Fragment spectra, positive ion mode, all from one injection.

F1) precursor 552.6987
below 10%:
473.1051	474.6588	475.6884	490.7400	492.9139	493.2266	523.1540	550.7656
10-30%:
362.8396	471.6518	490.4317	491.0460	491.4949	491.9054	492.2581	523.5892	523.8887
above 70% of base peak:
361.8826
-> Likely inorganic or metal-containing ion. Retention time: 18.9 min.

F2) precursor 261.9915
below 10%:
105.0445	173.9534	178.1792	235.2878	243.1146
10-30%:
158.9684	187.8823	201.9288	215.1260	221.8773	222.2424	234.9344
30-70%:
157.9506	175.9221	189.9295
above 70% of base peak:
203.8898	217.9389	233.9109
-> Likely inorganic or metal-containing ion. Retention time: 4.6 min.

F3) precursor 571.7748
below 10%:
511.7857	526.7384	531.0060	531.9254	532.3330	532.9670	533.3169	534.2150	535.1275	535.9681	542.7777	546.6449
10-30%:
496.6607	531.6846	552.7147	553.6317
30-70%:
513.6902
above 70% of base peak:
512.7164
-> Likely inorganic or metal-containing ion. Retention time: 18.9 min.

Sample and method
Organism: Fungi
Instrument: amaZon X
Preparation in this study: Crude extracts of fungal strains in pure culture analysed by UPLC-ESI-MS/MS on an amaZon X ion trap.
This injection: method: UPLC-ESI-MS/MS, amaZon X; material: crude extract of pure fungal culture; setting: root endosphere isolate
Project: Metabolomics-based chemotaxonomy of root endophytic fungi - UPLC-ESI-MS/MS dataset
